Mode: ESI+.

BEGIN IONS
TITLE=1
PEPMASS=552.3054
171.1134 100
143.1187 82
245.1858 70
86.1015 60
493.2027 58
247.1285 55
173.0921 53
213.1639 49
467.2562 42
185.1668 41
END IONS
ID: Fragments with one fitting formula: 173.0921 C7H13N2O3+, 171.1134 C8H15N2O2+, 143.1187 C7H15N2O+. It comes off at 220 s.

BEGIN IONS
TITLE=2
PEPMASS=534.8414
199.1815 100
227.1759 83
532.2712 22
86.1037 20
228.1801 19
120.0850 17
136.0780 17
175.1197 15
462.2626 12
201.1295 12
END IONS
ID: Unassigned. It comes off at 246 s.

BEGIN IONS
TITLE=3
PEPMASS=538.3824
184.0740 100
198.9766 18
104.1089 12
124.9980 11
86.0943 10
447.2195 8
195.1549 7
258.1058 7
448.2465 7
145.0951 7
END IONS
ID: Ion C27H57NO7P+, likely [M+H]+ of C27H56NO7P; structure open. Confidence 0.79. It comes off at 449 s.
Peak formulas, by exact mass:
  184.0740 C5H15NO4P+

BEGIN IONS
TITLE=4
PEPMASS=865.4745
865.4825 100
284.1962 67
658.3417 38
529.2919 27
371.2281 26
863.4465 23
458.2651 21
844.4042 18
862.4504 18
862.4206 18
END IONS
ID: No confident match or formula. It comes off at 225 s.

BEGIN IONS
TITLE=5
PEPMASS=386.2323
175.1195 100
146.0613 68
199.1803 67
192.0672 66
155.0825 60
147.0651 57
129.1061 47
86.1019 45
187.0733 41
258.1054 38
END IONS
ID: Not annotated. It comes off at 190 s.

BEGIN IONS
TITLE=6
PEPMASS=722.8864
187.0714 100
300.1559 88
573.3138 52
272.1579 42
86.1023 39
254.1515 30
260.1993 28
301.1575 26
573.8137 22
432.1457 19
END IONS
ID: Unknown. It comes off at 285 s.

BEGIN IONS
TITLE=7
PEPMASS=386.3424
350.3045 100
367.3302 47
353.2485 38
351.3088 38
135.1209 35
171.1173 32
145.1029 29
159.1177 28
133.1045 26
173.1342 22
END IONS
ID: Fragments with one fitting formula: 171.1173 C13H15+, 159.1177 C12H15+. It comes off at 325 s.

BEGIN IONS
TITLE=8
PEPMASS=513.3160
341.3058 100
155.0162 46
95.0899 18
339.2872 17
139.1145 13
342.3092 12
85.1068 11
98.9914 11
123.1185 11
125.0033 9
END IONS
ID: Tentatively the lipid LPG 18:0 (C24H49O9P, [M+H]+). It comes off at 456 s.

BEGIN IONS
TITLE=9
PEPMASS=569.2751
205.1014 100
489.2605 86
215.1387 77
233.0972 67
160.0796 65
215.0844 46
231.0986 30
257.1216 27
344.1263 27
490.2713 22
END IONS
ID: No annotation. It comes off at 173 s.

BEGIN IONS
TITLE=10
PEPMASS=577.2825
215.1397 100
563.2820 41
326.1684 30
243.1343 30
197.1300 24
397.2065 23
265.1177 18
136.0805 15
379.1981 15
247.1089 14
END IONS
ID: No confident match or formula. It comes off at 203 s.

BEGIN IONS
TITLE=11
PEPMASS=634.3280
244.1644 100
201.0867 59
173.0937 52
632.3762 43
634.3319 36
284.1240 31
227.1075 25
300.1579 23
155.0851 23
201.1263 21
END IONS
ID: Fragments with one fitting formula: 155.0851 C12H11+. It comes off at 206 s.

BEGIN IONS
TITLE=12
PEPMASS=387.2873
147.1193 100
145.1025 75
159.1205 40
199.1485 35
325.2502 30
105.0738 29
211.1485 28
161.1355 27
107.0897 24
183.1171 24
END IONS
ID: Composition C25H39O3+; not identified further. A better scan would help confirm this. Much of the strong signal is not assigned to this ion. It comes off at 359 s.

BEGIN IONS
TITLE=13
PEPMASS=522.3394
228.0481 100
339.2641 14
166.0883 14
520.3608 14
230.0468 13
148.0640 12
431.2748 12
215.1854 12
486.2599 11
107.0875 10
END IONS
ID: Ion formula probably C29H48NO7+. This spectrum alone may not be enough to confirm it. It comes off at 329 s.

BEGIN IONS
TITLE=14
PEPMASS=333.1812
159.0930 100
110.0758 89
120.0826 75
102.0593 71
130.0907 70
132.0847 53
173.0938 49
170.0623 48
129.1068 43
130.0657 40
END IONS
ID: Fragments with one fitting formula: 130.0657 C9H8N+. Often a marker: 130.0657 (indole methylene); isomers are possible. It comes off at 151 s.

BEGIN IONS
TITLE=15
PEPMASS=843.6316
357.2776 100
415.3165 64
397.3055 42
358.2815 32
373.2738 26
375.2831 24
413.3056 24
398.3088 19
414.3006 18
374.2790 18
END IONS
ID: Unassigned. It comes off at 351 s.

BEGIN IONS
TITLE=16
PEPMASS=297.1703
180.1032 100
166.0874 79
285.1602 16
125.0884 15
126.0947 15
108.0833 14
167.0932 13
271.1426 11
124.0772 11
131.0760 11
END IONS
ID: Unassigned. It comes off at 339 s.

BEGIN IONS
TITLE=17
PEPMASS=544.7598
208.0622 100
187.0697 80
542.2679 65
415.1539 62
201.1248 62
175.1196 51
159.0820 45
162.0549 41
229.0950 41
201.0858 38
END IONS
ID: Not annotated. It comes off at 171 s.

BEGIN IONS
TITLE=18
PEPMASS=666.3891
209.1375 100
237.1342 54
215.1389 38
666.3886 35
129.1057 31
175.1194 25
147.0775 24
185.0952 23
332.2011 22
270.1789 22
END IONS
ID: Ion C30H52N9O8+, likely [M+H]+ of C30H51N9O8; structure open. A better scan would help confirm this. Confidence 0.85. It comes off at 187 s.
Peak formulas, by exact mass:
  147.0775 C5H11N2O3+
  175.1194 C6H15N4O2+
  185.0952 C11H11N3+•
  215.1389 C10H19N2O3+
  666.3886 C30H52N9O8+ (precursor)

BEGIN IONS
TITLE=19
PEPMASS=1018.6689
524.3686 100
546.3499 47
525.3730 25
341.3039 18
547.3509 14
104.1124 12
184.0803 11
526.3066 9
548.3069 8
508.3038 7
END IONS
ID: Ion formula probably C55H98NNaO12P+. This ion alone may not settle the call. Much of the strong signal is not assigned to this ion. It comes off at 436 s.

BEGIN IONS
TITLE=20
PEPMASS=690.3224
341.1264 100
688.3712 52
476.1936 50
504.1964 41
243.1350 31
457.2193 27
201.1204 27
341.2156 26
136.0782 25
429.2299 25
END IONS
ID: No annotation. It comes off at 225 s.

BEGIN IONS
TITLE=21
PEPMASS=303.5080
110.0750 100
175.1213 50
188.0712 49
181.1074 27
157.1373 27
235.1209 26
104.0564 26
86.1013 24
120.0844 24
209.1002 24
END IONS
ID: No annotation. It comes off at 188 s.

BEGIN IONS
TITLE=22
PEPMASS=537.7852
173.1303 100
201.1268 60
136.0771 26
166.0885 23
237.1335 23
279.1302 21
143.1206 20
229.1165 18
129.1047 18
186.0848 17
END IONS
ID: Unassigned. It comes off at 200 s.

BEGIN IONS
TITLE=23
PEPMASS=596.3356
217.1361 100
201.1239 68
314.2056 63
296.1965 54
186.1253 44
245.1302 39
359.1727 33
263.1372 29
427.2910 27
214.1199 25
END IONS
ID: Not annotated. It comes off at 221 s.

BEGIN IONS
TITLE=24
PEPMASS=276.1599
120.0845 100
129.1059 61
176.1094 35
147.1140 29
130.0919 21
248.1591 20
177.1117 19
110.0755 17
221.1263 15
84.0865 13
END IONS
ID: Not annotated. It comes off at 167 s.

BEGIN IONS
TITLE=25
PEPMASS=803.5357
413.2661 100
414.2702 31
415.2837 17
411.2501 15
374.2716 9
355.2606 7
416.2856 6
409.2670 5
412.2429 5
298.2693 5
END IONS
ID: Ion formula probably C48H76NaO8+. A better scan would help confirm this. Confidence 0.83. It comes off at 344 s.
Peak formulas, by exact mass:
  355.2606 C22H36NaO2+
  411.2501 C24H36NaO4+
  413.2661 C24H38NaO4+

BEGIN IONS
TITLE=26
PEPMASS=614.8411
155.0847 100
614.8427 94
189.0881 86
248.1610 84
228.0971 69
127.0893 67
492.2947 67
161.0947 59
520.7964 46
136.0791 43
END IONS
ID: Unassigned. It comes off at 211 s.

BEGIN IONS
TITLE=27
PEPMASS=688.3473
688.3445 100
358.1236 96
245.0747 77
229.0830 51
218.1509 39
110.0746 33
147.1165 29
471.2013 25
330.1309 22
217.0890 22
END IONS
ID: Fragments with one fitting formula: 147.1165 C11H15+. It comes off at 175 s.

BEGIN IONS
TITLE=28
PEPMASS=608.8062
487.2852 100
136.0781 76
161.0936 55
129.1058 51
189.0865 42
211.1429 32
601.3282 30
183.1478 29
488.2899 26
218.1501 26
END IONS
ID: No annotation. It comes off at 205 s.

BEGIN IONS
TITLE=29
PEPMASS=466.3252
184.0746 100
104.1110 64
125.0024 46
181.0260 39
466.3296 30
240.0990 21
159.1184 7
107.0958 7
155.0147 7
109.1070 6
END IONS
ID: Composition C23H49NO6P+; not identified further. A better scan would help confirm this. It comes off at 387 s.

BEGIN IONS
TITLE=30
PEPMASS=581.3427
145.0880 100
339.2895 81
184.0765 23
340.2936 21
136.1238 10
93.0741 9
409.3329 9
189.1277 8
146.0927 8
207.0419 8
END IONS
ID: Ion formula probably C28H54O10P+. A better scan would help confirm this. Much of the strong signal is not assigned to this ion. It comes off at 477 s.

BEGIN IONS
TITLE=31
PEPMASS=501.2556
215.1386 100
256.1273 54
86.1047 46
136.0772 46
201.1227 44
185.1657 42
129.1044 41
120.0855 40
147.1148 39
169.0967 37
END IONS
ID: Unassigned. It comes off at 211 s.

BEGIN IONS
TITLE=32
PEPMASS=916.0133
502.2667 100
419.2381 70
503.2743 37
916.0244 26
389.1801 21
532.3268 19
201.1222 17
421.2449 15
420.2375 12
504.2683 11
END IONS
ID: No confident match or formula. It comes off at 271 s.

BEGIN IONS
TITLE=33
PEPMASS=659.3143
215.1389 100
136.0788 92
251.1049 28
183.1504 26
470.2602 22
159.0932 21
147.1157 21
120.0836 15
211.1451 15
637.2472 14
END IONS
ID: Unassigned. It comes off at 235 s.

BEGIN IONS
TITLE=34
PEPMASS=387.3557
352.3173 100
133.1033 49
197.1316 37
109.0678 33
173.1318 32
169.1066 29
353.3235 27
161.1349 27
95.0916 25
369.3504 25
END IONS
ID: Ion formula probably C22H47N2O3+. A better scan would help confirm this. Much of the strong signal is not assigned to this ion. It comes off at 345 s.

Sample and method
Source: Mus musculus
Acquired on: maXis 4G
Extract: methanol-water (7:3)
Treatment: taurocholic acid gavage
Material: caecum
Dataset: Bile acids gavage experiment
